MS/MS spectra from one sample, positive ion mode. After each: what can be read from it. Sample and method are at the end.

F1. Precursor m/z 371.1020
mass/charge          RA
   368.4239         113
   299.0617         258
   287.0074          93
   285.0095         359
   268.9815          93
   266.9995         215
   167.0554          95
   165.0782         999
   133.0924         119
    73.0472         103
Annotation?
Reads as siloxane background ion. Elutes at 9.5 min.

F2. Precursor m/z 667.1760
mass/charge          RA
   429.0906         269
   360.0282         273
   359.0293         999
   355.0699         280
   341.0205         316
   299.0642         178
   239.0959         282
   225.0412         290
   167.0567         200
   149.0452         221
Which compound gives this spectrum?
Reads as siloxane background ion. Elutes at 10.0 min.

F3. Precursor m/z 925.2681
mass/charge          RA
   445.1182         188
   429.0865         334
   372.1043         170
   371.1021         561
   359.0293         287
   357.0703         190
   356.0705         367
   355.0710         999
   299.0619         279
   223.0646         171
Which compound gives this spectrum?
Reads as siloxane background ion. Elutes at 11.4 min.

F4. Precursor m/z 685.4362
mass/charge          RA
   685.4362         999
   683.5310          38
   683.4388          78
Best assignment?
Best ion formula, uncertain: C42H63NaO4P+. Another ion of the same compound would help confirm this. Elutes at 11.7 min.

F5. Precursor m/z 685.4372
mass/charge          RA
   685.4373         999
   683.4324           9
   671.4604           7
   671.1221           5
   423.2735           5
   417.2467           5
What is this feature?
Best ion formula, uncertain: C42H63NaO4P+. Another ion of the same compound would help confirm this. Elutes at 11.8 min.

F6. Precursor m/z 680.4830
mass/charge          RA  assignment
   664.4625         301 C42H65O4P+•
   663.4561         572 C42H64O4P+ (NH3 lost)
   609.3918          97
   608.3946         301
   607.3934         829 C38H56O4P+ (C4H11N lost)
   552.3326         405
   551.3281         999 C34H48O4P+
   496.2674         255
   495.2678         945 C30H40O4P+
   439.2064         261
Best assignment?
Likely Tris(2,4-di-tert-butylphenyl)phosphate, CC(C)(C)c1ccc(OP(=O)(Oc2ccc(C(C)(C)C)cc2C(C)(C)C)Oc2ccc(C(C)(C)C)cc2C(C)(C)C)c(C(C)(C)C)c1 (C42H63O4P, [M+NH4]+). Class: Organic phosphoric acids and derivatives. Elutes at 11.8 min.
Ranked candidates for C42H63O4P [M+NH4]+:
- Tris(2,4-di-tert-butylphenyl)phosphate, CC(C)(C)c1ccc(OP(=O)(Oc2ccc(C(C)(C)C)cc2C(C)(C)C)Oc2ccc(C(C)(C)C)cc2C(C)(C)C)c(C(C)(C)C)c1 (80%)
- other (20%)

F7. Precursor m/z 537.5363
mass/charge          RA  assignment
   537.5365          31 C34H69N2O2+ (precursor)
   535.3275          20
   300.3106          32
   299.3059         187 C18H39N2O+
   284.2837          20
   283.2838         228
   282.2808         999 C18H36NO+
   281.2968         134 C18H37N2+
What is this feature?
[M+H]+ of C34H68N2O2; a weak lead is N-[2-(hexadecanoylamino)ethyl]hexadecanamide, CCCCCCCCCCCCCCCC(=O)NCCNC(=O)CCCCCCCCCCCCCCC or something close to it. Class: Fatty Acyls. Elutes at 12.0 min.
Ranked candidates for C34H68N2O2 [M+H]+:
- N-[2-(hexadecanoylamino)ethyl]hexadecanamide, CCCCCCCCCCCCCCCC(=O)NCCNC(=O)CCCCCCCCCCCCCCC (68%)
- other (32%)

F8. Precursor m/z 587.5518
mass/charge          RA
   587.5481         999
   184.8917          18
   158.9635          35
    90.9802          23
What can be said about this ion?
Best ion formula, uncertain: C36H72N2NaO2+. Another ion of the same compound would help confirm this. Elutes at 13.0 min.

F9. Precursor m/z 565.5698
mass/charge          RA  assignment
   563.3768         112
   327.3387         315 C20H43N2O+
   311.3125         187
   310.3108         885 C20H40NO+
   309.3283         228 C20H41N2+
   299.3046         229 C18H39N2O+
   283.2798         108
   282.2796         999 C18H36NO+
   281.2974         156
    90.9781         130
Annotation?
[M+H]+ of C36H72N2O2; probably N-[2-(hexadecanoylamino)ethyl]octadecanamide, CCCCCCCCCCCCCCCCCC(=O)NCCNC(=O)CCCCCCCCCCCCCCC or a near isomer. Class: Fatty Acyls. Elutes at 13.1 min.
Ranked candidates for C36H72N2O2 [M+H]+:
- N-[2-(hexadecanoylamino)ethyl]octadecanamide, CCCCCCCCCCCCCCCCCC(=O)NCCNC(=O)CCCCCCCCCCCCCCC (73%)
- other (27%)

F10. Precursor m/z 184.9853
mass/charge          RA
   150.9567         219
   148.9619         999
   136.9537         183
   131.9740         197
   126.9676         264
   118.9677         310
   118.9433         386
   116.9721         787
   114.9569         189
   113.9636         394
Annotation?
Reads as inorganic or metal-containing ion. Elutes at 13.3 min.

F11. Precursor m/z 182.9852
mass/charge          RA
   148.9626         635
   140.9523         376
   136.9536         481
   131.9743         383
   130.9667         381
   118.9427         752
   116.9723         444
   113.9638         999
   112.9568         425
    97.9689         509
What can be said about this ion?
Reads as inorganic or metal-containing ion. Elutes at 13.3 min.

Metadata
Mass spectrometer: maXis
Sample: run type: blank; method: C18 RP-UHPLC, positive polarity, maXis Impact
Title: GFOP - Food - Plate18 fermentedLQ
